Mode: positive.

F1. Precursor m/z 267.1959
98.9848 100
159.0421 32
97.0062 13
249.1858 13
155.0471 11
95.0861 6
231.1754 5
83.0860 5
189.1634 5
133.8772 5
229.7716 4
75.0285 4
Ion formula probably C16H27O3+. This spectrum alone may not be enough to confirm it. Some main peaks are unassigned, so the spectrum may be mixed. The spectrum may be mixed. It comes off at 34.9 min. Collision energy 27.5.

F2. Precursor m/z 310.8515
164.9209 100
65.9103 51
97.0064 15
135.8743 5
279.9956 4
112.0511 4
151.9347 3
Reads as inorganic or metal-containing ion. A better scan would help confirm this. It comes off at 34.9 min. Collision energy 27.5.

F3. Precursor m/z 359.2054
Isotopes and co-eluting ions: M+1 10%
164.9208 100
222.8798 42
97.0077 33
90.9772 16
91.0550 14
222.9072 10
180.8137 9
Ion formula probably C21H28NO4+. The selected precursor is its M+1 isotope peak. It comes off at 34.9 min. Collision energy 27.5.

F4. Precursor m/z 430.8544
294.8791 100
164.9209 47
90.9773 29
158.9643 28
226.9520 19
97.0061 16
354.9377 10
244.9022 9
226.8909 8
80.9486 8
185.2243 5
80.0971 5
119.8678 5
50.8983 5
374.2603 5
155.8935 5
Reads as inorganic or metal-containing ion. The spectrum may be mixed. It comes off at 34.9 min. Collision energy 27.5.

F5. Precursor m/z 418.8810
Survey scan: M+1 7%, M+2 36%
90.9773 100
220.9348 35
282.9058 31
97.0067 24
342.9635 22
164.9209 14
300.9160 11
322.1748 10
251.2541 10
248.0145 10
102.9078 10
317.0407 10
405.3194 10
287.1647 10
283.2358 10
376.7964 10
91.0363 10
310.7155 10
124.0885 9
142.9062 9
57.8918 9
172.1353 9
Reads as inorganic or metal-containing ion. It comes off at 34.9 min. Collision energy 27.5.

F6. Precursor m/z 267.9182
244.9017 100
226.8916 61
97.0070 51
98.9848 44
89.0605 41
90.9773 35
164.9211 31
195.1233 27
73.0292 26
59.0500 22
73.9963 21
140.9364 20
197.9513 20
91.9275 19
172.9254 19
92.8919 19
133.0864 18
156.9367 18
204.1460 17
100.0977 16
Reads as inorganic or metal-containing ion. The spectrum may be mixed. It comes off at 34.9 min. Collision energy 27.5.

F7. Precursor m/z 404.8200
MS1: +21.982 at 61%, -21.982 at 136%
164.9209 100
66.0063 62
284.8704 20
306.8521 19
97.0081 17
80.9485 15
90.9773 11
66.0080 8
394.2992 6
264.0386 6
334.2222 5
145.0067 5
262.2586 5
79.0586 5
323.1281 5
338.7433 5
Reads as inorganic or metal-containing ion. It comes off at 34.9 min. Collision energy 27.5.

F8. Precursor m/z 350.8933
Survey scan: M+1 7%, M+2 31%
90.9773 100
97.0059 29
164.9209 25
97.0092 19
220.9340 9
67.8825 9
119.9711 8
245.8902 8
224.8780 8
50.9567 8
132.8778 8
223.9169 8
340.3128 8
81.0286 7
Reads as inorganic or metal-containing ion. It comes off at 35.0 min. Collision energy 27.5.

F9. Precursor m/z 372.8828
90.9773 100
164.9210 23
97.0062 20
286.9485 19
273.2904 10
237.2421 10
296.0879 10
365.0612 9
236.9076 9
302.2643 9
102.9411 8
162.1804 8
Reads as inorganic or metal-containing ion. The spectrum may be mixed. It comes off at 34.9 min. Collision energy 27.5.

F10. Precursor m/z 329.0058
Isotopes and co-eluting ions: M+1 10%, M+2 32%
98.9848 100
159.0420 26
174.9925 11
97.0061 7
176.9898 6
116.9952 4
Ion formula probably C9H19Cl3O4P+. The selected precursor is its M+2 isotope peak. It comes off at 35.0 min. Collision energy 27.5.

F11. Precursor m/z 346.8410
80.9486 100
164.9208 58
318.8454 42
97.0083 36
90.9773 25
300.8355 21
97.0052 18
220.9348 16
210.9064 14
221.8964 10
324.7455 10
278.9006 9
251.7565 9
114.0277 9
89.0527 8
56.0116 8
Reads as inorganic or metal-containing ion. The spectrum may be mixed. It comes off at 34.9 min. Collision energy 27.5.

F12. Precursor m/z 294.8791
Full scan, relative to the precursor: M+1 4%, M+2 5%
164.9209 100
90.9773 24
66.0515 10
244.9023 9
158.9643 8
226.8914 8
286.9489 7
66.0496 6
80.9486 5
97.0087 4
Reads as inorganic or metal-containing ion. It comes off at 34.9 min. Collision energy 27.5.

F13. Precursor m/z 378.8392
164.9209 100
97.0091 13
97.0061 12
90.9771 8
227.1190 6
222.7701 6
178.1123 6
Reads as inorganic or metal-containing ion. A better scan would help confirm this. It comes off at 34.9 min. Collision energy 27.5.

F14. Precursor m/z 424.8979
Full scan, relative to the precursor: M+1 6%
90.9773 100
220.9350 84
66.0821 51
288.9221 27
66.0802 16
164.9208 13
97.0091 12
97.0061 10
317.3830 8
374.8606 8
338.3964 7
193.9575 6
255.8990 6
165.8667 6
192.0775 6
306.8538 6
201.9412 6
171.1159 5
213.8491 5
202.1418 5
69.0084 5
Reads as inorganic or metal-containing ion. A better scan would help confirm this. It comes off at 35.0 min. Collision energy 27.5.

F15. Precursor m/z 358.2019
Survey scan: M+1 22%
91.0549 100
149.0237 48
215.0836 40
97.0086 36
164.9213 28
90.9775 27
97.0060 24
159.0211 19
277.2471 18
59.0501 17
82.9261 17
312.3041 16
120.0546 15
Ion formula probably C21H28NO4+. A better scan would help confirm this. Some main peaks are unassigned, so the spectrum may be mixed. It comes off at 34.9 min. Collision energy 27.5.

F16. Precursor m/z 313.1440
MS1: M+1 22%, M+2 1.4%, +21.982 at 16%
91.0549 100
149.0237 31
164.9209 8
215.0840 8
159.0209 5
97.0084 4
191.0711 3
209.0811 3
Likely Benzyl butyl phthalate, CCCCOC(=O)c1ccccc1C(=O)OCc1ccccc1 or a close isomer (C19H20O4, [M+H]+). Class: Benzene and substituted derivatives. It comes off at 34.9 min. Collision energy 27.5.
Annotated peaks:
  91.0549 C7H7+
  149.0237 C8H5O3+
Ranked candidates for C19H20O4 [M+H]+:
  Benzyl butyl phthalate, CCCCOC(=O)c1ccccc1C(=O)OCc1ccccc1: 0.82
  not listed: 0.18

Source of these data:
Source: Homo sapiens
Mass spectrometer: Thermo Q Exactive Orbitrap
Time: day 6
Treatment: adipogenic differentiation cocktail
Extract: hexane phase
Strain: TERT-hWA
Method: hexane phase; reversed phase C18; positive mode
Material: Adipocyte spheroids
Data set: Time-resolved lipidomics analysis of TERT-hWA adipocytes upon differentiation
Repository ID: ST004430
